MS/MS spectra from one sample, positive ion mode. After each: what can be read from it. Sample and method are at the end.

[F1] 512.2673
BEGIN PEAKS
75.044=73 C3H7O2+
93.070=71 C7H9+
105.070=79 C8H9+
107.086=72 C8H11+
121.065=141 C8H9O+
122.027=72 C3H8NO2S+
126.022=846 C2H8NO3S+
126.055=88 C6H8NO2+
131.086=70 C10H11+
138.055=675 C7H8NO2+
147.080=182 C10H11O+
161.096=69 C11H13O+
168.066=483 C8H10NO3+
173.096=153 C12H13O+
186.076=237 C8H12NO4+
204.087=999 C8H14NO5+
208.064=137 C7H14NO4S+
209.132=97 C16H17+
293.190=74
315.210=100 C24H27+
333.221=496 C24H29O+
351.232=622 C24H31O2+
369.242=231 C24H33O3+
387.252=124 C24H35O4+
414.340=151
458.242=159
476.251=398
494.266=218
END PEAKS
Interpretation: Tentative composition C26H42NO7S+. The call may need more than this one scan. Retention time: 657 s.

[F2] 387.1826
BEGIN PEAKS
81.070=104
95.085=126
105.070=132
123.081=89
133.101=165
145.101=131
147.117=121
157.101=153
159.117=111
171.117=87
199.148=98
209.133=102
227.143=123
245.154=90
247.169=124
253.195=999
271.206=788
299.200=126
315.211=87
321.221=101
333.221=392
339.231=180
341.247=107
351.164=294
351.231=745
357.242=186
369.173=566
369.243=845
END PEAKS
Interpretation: Neutral losses: H2O to 369.173. Low-mass fragments fit 171.117 C13H15+, 159.117 C12H15+, 157.101 C12H13+, 147.117 C11H15+, 145.101 C11H13+, 133.101 C10H13+, 123.081 C8H11O+, 105.070 C8H9+, 95.085 C7H11+, 81.070 C6H9+. Retention time: 659 s.

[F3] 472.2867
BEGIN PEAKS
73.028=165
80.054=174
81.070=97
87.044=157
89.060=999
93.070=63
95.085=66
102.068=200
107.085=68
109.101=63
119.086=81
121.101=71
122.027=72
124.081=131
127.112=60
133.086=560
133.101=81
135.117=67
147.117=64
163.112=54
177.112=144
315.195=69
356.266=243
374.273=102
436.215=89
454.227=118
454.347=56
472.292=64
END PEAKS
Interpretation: Low-mass fragments fit 163.112 C11H15O+, 147.117 C11H15+, 135.117 C10H15+, 133.101 C10H13+, 133.086 C6H13O3+, 127.112 C8H15O+, 121.101 C9H13+, 119.086 C9H11+, 109.101 C8H13+, 107.085 C8H11+, 95.085 C7H11+, 93.070 C7H9+, 89.060 C4H9O2+, 87.044 C4H7O2+, 81.070 C6H9+, 73.028 C3H5O2+. Commonly read as 133.086 (polyethylene glycol unit), 89.060 (polyethylene glycol unit), though other structures fit. Retention time: 657 s.

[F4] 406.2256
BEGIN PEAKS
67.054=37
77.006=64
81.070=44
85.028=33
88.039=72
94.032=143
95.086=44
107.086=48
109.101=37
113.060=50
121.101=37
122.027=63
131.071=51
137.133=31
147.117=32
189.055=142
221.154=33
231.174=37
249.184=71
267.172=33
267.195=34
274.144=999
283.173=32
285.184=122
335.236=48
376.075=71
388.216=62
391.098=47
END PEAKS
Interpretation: Ranked ion formulas (unconfirmed): C19H36NO6S+ (82% of fragment height). If right, neutral C19H35NO6S, [M+H]+. Assuming C19H36NO6S+: fragment formulas: 388.216 C19H34NO5S+, 274.144 C16H20NO3+, 249.184 C16H25O2+, 189.055 C11H9O3+, 131.071 C6H11O3+, 122.027 C3H8NO2S+, 113.060 C6H9O2+, 107.086 C8H11+, 95.086 C7H11+, 94.032 C2H8NOS+, 88.039 C3H6NO2+, 81.070 C6H9+, 77.006 C2H5OS+. Retention time: 655 s.

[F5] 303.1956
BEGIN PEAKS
81.070=117 C6H9+
93.070=78 C7H9+
95.085=93 C7H11+
97.065=78 C6H9O+
107.086=106 C8H11+
109.065=74 C7H9O+
109.101=189 C8H13+
119.086=71 C9H11+
121.101=106 C9H13+
123.117=80 C9H15+
127.112=105 C8H15O+
133.101=174 C10H13+
145.101=80 C11H13+
147.117=88 C11H15+
149.096=134 C10H13O+
151.112=97 C10H15O+
159.117=77 C12H15+
165.091=436 C10H13O2+
177.091=130 C11H13O2+
189.091=71 C12H13O2+
199.148=73 C15H19+
203.106=78 C13H15O2+
257.129=999
257.187=72
267.174=127 C19H23O+
285.122=149
285.185=299 C19H25O2+
303.196=641 C19H27O3+ (precursor)
END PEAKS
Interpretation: Tentative composition C19H27O3+. Retention time: 655 s.
Candidates for C19H26O3 [M+H]+, with the chance of each: 9% 9alpha-hydroxy-androst-4-ene-3,17-dione, CC12CCC3(O)C(CCC4=CC(=O)CCC43C)C1CCC2=O | 4% 7alpha-Hydroxyandrost-4-ene-3,17-dione, CC12CCC3C(C(O)CC4=CC(=O)CCC43C)C1CCC2=O | 3% 4-Androsten-11beta-ol-3,17-dione, CC12CC(O)C3C(CCC4=CC(=O)CCC43C)C1CCC2=O | 84% not listed

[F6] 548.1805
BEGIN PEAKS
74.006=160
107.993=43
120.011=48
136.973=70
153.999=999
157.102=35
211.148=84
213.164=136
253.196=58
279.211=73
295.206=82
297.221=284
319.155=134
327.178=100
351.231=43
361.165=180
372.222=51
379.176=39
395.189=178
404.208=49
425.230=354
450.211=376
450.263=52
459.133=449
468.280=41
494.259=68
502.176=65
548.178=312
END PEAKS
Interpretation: No annotation. Retention time: 663 s.

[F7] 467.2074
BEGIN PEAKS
81.070=86 C6H9+
89.060=99 C4H9O2+
95.086=83 C7H11+
107.085=85 C8H11+
109.101=78 C8H13+
119.086=68 C9H11+
121.101=74 C9H13+
133.065=141 C9H9O+
133.101=78 C10H13+
135.080=68 C9H11O+
145.101=78 C11H13+
147.081=81 C10H11O+
159.080=77 C11H11O+
159.117=79 C12H15+
165.091=171 C10H13O2+
173.096=92 C12H13O+
209.132=69 C16H17+
227.143=104 C16H19O+
315.211=82 C19H32NaS+
321.221=129 C18H34NaOS+
333.221=462 C19H34NaOS+
339.232=215
351.232=882 C19H36NaO2S+
357.242=162
369.242=999
387.253=286
431.189=116
449.201=69
END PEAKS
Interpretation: Tentative composition C22H36NaO7S+. Retention time: 657 s.

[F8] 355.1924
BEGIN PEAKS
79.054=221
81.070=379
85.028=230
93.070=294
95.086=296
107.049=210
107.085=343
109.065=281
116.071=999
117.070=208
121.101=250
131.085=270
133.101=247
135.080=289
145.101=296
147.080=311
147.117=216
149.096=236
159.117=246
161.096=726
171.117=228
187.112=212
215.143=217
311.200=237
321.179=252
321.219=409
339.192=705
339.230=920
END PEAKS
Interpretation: Low-mass fragments fit 171.117 C13H15+, 159.117 C12H15+, 149.096 C10H13O+, 147.117 C11H15+, 145.101 C11H13+, 135.080 C9H11O+, 133.101 C10H13+, 131.085 C10H11+, 121.101 C9H13+, 117.070 C9H9+, 116.071 C5H10NO2+, 109.065 C7H9O+, 107.085 C8H11+, 107.049 C7H7O+, 95.086 C7H11+, 93.070 C7H9+, 85.028 C4H5O2+, 81.070 C6H9+, 79.054 C6H7+. Retention time: 662 s.

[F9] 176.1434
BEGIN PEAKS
69.070=65 C5H9+
81.070=109 C6H9+
82.065=999 C5H8N+
91.880=70
92.080=71
106.073=87
120.089=124
127.937=76
130.065=67
134.105=123
161.119=127 C11H15N+•
176.142=205 C12H18N+ (precursor)
END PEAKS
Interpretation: Tentative composition C12H18N+. Retention time: 656 s.

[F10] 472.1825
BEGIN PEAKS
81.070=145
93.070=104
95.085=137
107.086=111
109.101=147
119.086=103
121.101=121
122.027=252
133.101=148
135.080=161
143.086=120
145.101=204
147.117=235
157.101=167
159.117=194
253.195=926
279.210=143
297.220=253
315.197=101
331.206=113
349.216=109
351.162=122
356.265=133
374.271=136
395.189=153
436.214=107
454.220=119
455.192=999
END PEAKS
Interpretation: Low-mass fragments fit 159.117 C12H15+, 157.101 C12H13+, 147.117 C11H15+, 145.101 C11H13+, 143.086 C11H11+, 135.080 C9H11O+, 133.101 C10H13+, 121.101 C9H13+, 119.086 C9H11+, 109.101 C8H13+, 107.086 C8H11+, 95.085 C7H11+, 93.070 C7H9+, 81.070 C6H9+. Retention time: 662 s.

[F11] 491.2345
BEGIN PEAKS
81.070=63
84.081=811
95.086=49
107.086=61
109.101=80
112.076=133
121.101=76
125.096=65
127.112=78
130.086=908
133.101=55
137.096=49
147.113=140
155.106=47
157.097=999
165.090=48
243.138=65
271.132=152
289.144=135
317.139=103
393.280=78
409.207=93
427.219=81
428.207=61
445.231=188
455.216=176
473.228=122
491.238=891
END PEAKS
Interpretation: Low-mass fragments fit 157.097 C7H13N2O2+, 147.113 C6H15N2O2+, 133.101 C10H13+, 130.086 C6H12NO2+, 127.112 C8H15O+, 125.096 C8H13O+, 121.101 C9H13+, 112.076 C6H10NO+, 109.101 C8H13+, 107.086 C8H11+, 84.081 C5H10N+, 81.070 C6H9+. Commonly read as 84.081 (lysine or pipecolate immonium), though other structures fit. Ranked ion formulas (unconfirmed): C20H35N4O10+ (82% of fragment height). Retention time: 655 s.

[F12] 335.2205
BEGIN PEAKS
81.070=239 C6H9+
93.070=249 C7H9+
95.086=338 C7H11+
107.086=273 C8H11+
109.065=195 C7H9O+
109.102=200 C8H13+
119.085=271 C9H11+
121.102=237 C9H13+
125.097=194 C8H13O+
131.086=209 C10H11+
133.102=200 C10H13+
135.081=192 C9H11O+
137.096=193 C9H13O+
145.102=237 C11H13+
151.112=241 C10H15O+
161.096=357 C11H13O+
161.133=185 C12H17+
187.112=182 C13H15O+
191.107=199 C12H15O2+
201.128=179 C14H17O+
205.123=508 C13H17O2+
209.132=311
235.149=267 C18H19+
253.160=180 C18H21O+
281.191=185 C20H25O+
299.166=176
299.202=470
317.223=999
END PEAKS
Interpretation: Composition C20H31O4+; not identified further. This scan alone may not settle the call. Retention time: 654 s.

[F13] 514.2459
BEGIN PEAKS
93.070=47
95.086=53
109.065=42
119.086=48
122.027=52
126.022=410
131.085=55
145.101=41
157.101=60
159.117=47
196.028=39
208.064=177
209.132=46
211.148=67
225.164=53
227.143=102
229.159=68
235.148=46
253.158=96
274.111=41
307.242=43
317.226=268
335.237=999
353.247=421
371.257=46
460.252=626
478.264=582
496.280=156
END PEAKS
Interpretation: Low-mass fragments fit 157.101 C12H13+, 131.085 C10H11+, 95.086 C7H11+. Retention time: 657 s.

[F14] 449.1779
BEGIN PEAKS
60.081=30
81.070=12 C6H9+
85.028=130 C4H5O2+
85.065=8 C5H9O+
95.086=11 C7H11+
107.086=10 C8H11+
109.101=9 C8H13+
125.096=53 C8H13O+
130.050=11
130.086=14
133.065=8 C9H9O+
133.101=10 C10H13+
143.107=11 C8H15O2+
144.102=14
145.102=10 C11H13+
149.096=9 C10H13O+
159.117=10 C12H15+
204.105=10
227.127=146 C12H19O4+
309.185=12
320.188=12
321.221=15
333.220=27
339.231=13
351.232=45
361.160=11
369.242=107
449.178=999 C21H30NaO9+ (precursor)
END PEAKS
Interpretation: Tentative composition C21H30NaO9+. Retention time: 658 s.

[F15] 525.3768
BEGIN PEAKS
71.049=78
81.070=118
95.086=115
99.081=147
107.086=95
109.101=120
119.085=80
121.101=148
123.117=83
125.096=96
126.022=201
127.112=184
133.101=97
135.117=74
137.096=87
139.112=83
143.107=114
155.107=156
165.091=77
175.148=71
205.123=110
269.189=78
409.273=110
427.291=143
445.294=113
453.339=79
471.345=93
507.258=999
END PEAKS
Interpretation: Low-mass fragments fit 165.091 C10H13O2+, 155.107 C9H15O2+, 143.107 C8H15O2+, 139.112 C9H15O+, 137.096 C9H13O+, 135.117 C10H15+, 133.101 C10H13+, 127.112 C8H15O+, 125.096 C8H13O+, 123.117 C9H15+, 121.101 C9H13+, 119.085 C9H11+, 109.101 C8H13+, 107.086 C8H11+, 99.081 C6H11O+, 95.086 C7H11+, 81.070 C6H9+, 71.049 C4H7O+. Retention time: 655 s.

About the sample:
Organism: Homo sapiens
Sample: method: LC-MS/MS positive, data-dependent MS2 setting IE1; material: meconium
Data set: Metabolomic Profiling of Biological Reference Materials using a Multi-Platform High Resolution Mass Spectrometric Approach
Tags: Metabolomics, Biofluid
